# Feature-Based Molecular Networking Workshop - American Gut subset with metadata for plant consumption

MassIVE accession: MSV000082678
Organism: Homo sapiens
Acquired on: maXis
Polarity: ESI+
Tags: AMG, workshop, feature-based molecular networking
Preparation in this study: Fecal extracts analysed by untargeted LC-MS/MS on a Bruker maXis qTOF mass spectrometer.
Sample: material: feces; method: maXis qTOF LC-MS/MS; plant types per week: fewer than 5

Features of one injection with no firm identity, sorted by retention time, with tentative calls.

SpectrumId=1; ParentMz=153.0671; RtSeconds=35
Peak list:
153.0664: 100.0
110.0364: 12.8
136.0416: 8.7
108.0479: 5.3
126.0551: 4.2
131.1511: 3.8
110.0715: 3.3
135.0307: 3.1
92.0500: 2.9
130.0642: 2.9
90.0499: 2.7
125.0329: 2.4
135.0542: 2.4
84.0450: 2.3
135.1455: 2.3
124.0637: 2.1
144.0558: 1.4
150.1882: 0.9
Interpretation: Mass differences fit NH3 to 136.0416. Low-mass fragments fit 92.0500 C6H6N+, 84.0450 C4H6NO+. No formula scored well. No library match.

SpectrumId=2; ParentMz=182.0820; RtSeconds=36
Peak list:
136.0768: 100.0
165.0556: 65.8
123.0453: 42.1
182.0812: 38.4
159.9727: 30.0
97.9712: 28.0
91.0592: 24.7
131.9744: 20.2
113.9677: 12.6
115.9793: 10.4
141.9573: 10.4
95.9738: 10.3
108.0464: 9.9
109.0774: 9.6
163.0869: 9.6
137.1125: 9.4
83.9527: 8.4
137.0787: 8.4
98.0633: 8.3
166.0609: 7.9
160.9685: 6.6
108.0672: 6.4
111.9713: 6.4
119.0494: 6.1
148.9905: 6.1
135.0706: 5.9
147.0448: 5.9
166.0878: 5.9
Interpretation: [M+H]+ of C9H11NO3, probably Tyrosine, NC(Cc1ccc(O)cc1)C(=O)O. Likely class: Carboxylic acids and derivatives. A better scan would help confirm this.
Chance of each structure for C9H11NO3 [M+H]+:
  Tyrosine, NC(Cc1ccc(O)cc1)C(=O)O: 77%
  other: 23%
Annotated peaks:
  182.0812 C9H12NO3+ precursor
  165.0556 C9H9O3+
  147.0448 C9H7O2+
  136.0768 C8H10NO+ tyrosine immonium
  123.0453 C7H7O2+
  119.0494 C8H7O+

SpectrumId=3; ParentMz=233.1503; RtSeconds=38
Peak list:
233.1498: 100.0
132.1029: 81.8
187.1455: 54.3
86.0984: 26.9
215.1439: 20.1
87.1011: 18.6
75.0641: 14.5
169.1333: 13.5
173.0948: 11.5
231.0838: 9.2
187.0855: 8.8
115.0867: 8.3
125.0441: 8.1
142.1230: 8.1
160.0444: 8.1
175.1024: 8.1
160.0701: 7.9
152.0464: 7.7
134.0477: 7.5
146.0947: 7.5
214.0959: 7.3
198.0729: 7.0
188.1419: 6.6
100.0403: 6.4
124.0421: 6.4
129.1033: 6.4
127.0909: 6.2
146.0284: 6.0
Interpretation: Likely formula C10H20N2O4 ([M+H]+, ion C10H21N2O4+). Likely class: Carboxylic acids and derivatives.
Chance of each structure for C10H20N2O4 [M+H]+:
  Threonylleucine, CC(C)CC(NC(=O)C(N)C(C)O)C(=O)O: 20%
  2-[(3-amino-2-hydroxybutanoyl)amino]-4-methylpentanoic acid, CC(C)CC(NC(=O)C(O)C(C)N)C(=O)O: 17%
  Thr-Ile, CCC(C)C(NC(=O)C(N)C(C)O)C(=O)O: 4%
  other: 59%
Annotated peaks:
  233.1498 C10H21N2O4+ precursor
  187.1455 C9H19N2O2+
  142.1230 C8H16NO+
  132.1029 C6H14NO2+
  129.1033 C6H13N2O+
  115.0867 C5H11N2O+
  100.0403 C4H6NO2+

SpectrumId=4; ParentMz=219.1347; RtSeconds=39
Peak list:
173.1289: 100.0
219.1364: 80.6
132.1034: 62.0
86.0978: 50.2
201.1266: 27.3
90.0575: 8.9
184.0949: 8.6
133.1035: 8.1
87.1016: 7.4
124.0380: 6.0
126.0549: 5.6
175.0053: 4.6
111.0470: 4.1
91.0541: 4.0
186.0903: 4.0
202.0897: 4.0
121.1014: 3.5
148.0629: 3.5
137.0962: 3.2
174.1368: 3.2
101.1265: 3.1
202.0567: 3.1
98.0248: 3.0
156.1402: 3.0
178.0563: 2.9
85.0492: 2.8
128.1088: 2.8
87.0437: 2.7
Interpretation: Tentatively Serylleucine, CC(C)CC(NC(=O)C(N)CO)C(=O)O or a related isomer (C9H18N2O4, [M+H]+). Likely class: Carboxylic acids and derivatives.
Chance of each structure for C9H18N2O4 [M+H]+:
  Serylleucine, CC(C)CC(NC(=O)C(N)CO)C(=O)O: 67%
  Ser-Ile, CCC(C)C(NC(=O)C(N)CO)C(=O)O: 5%
  other: 28%
Annotated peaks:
  219.1364 C9H19N2O4+ precursor
  173.1289 C8H17N2O2+
  132.1034 C6H14NO2+
  126.0549 C6H8NO2+
  86.0978 C5H12N+

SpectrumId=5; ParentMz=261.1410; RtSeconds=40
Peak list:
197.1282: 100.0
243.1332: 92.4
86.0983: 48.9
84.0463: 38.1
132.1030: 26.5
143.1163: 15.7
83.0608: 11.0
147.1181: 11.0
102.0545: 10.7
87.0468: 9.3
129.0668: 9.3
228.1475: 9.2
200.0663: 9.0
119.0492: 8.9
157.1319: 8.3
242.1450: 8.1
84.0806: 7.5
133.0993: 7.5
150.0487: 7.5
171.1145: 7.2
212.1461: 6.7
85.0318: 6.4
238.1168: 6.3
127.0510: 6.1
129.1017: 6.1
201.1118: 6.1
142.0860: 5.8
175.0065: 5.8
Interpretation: Low-mass fragments fit 147.1181 C11H15+, 132.1030 C6H14NO2+, 84.0806 C5H10N+, 83.0608 C4H7N2+. No formula scored well. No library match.

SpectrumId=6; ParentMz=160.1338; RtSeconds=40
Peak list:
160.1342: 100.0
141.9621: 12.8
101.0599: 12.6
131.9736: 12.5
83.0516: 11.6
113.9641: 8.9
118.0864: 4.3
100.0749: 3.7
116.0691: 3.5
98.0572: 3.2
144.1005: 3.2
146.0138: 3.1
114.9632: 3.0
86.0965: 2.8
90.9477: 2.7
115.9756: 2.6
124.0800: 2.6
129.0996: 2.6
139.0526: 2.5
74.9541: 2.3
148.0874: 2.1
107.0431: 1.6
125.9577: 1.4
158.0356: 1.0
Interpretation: Ion formula C8H18NO2+; adduct and structure open.

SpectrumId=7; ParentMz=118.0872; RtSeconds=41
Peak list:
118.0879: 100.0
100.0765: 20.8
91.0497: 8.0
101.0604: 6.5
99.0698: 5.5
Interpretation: Ion formula probably C5H12NO2+.
Annotated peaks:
  118.0879 C5H12NO2+ precursor
  101.0604 C5H9O2+
  100.0765 C5H10NO+

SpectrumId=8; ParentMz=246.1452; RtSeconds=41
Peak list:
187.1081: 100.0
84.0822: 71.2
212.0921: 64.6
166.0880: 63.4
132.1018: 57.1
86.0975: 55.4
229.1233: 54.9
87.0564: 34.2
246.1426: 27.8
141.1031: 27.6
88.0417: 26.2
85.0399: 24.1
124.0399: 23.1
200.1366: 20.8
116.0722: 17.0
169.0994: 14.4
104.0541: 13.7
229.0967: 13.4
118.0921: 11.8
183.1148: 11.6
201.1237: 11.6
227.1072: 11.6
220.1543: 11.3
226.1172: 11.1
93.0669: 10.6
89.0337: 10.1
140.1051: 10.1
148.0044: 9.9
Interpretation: Tentatively Asn-Leu, CC(C)CC(NC(=O)C(N)CC(N)=O)C(=O)O or a related isomer (C10H19N3O4, [M+H]+). Likely class: Carboxylic acids and derivatives.
Chance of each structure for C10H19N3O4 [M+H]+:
  Asn-Leu, CC(C)CC(NC(=O)C(N)CC(N)=O)C(=O)O: 40%
  Asparaginyl-Isoleucine, CCC(C)C(NC(=O)C(N)CC(N)=O)C(=O)O: 5%
  other: 55%
Annotated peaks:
  201.1237 C9H17N2O3+
  187.1081 C8H15N2O3+
  183.1148 C9H15N2O2+
  166.0880 C9H12NO2+
  141.1031 C7H13N2O+
  132.1018 C6H14NO2+
  124.0399 C6H6NO2+
  116.0722 C5H10NO2+
  93.0669 C2H9N2O2+
  87.0564 C3H7N2O+
  86.0975 C5H12N+
  85.0399 C3H5N2O+
  84.0822 C5H10N+

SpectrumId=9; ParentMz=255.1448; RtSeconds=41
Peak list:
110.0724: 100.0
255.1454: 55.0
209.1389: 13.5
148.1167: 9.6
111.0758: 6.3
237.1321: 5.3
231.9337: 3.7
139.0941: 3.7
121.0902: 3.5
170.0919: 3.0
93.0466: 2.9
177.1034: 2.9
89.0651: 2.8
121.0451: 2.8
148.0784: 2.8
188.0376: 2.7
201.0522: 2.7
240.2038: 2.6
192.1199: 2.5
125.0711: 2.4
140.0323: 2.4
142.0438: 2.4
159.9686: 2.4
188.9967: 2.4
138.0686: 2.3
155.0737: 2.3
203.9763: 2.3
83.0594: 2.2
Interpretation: Likely formula C11H18N4O3 ([M+H]+, ion C11H19N4O3+). Likely class: Carboxylic acids and derivatives.
Chance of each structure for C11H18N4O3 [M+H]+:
  histidyl-dl-valine, CC(C)C(NC(=O)C(N)Cc1cnc[nH]1)C(=O)O: 22%
  other: 78%
Annotated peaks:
  255.1454 C11H19N4O3+ precursor
  110.0724 C5H8N3+

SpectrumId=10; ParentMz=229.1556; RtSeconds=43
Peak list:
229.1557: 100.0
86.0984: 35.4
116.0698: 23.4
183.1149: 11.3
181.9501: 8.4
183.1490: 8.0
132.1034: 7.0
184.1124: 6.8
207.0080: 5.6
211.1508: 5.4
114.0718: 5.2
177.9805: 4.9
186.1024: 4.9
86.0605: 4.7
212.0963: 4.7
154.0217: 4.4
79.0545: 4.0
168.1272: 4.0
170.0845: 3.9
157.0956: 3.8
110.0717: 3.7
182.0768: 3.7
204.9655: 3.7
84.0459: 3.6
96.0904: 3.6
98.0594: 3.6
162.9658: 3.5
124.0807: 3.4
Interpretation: Ion formula probably C11H21N2O3+.

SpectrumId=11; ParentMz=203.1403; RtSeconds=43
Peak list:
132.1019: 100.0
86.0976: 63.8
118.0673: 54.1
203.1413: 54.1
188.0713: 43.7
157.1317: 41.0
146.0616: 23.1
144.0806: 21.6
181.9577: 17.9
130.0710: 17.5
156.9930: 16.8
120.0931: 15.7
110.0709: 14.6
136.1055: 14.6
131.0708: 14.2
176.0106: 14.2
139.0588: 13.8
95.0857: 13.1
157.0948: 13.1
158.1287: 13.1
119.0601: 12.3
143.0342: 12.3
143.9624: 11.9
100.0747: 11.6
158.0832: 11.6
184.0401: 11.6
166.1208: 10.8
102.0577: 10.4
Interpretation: Likely formula C9H18N2O3 ([M+H]+, ion C9H19N2O3+).

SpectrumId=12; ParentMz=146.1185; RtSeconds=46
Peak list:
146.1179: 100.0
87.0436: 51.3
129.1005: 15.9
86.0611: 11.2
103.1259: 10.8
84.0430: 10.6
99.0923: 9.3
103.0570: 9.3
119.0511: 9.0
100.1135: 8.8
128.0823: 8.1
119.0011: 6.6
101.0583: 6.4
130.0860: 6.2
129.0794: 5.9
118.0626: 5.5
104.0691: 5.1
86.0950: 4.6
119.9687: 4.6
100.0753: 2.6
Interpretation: Ion formula C7H16NO2+; adduct and structure open.

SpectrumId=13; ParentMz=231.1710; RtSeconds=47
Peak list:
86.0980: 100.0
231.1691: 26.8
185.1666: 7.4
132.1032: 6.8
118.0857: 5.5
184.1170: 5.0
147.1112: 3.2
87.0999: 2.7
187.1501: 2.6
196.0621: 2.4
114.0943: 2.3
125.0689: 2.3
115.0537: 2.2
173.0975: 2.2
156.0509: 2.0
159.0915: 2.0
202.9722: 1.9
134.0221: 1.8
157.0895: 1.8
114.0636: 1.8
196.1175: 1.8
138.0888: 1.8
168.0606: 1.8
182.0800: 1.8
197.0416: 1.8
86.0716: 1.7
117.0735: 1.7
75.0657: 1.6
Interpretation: Ion formula probably C11H23N2O3+. This spectrum alone may not be enough to confirm it. Some main peaks are unassigned, so the spectrum may be mixed.

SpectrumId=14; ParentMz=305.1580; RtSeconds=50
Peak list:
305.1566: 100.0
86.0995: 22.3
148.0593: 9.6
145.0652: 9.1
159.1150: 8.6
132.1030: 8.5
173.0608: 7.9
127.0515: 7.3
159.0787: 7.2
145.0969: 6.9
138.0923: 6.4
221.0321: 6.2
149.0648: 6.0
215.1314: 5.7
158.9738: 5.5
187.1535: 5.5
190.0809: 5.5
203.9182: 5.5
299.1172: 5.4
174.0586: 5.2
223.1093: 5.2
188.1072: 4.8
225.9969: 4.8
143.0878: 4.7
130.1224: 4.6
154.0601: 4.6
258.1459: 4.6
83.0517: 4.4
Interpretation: Low-mass fragments fit 138.0923 C8H12NO+, 132.1030 C6H14NO2+. No formula scored well. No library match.

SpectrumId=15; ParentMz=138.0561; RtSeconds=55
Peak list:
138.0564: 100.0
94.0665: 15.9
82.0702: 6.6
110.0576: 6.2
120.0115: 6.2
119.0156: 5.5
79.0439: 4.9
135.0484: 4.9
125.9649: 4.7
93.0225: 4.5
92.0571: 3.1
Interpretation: Ion formula C7H8NO2+; adduct and structure open. A better scan would help confirm this.

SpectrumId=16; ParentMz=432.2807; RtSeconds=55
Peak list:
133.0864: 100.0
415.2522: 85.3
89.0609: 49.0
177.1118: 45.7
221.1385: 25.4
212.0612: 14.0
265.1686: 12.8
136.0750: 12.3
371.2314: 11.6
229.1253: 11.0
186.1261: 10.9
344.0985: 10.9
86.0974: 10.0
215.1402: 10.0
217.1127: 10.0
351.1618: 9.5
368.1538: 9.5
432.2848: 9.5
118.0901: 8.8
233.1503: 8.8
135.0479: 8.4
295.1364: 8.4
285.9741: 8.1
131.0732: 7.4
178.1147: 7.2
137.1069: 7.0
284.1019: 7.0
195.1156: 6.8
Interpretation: Ion formula probably C18H42NO10+.
Annotated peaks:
  432.2848 C18H42NO10+ precursor
  371.2314 C16H35O9+
  221.1385 C10H21O5+
  133.0864 C6H13O3+
  89.0609 C4H9O2+
  86.0974 C5H12N+

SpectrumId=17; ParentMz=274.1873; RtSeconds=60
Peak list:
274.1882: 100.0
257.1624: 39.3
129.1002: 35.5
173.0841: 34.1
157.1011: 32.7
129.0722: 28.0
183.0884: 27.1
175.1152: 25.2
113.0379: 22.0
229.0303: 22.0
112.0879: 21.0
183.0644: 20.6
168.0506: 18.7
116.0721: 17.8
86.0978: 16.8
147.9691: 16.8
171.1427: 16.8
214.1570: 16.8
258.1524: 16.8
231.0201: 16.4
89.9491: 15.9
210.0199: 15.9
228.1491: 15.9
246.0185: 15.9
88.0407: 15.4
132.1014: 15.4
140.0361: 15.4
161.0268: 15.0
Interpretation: Mass differences fit NH3 to 257.1624. No formula scored well. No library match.

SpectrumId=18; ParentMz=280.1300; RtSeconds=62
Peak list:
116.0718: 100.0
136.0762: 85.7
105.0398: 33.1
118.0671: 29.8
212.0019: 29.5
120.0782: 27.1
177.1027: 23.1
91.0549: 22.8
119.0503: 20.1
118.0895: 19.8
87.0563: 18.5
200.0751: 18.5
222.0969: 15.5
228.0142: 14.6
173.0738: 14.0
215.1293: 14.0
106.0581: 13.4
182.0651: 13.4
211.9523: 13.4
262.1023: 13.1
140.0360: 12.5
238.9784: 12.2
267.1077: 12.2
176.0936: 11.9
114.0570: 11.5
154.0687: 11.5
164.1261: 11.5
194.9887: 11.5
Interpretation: Likely formula C13H17N3O4 ([M+H]+, ion C13H18N3O4+).

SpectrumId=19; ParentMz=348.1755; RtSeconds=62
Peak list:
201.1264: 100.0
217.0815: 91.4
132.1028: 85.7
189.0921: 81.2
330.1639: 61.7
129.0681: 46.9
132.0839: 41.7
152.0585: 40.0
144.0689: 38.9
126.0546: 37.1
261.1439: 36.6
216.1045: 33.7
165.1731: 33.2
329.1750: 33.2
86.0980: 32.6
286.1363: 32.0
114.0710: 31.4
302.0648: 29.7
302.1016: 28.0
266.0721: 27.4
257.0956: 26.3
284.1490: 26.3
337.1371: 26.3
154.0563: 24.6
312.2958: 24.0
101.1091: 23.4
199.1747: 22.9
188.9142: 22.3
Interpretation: Low-mass fragments fit 132.1028 C6H14NO2+. Formula candidates: C18H26N3O2S+ (52% of fragment height). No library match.
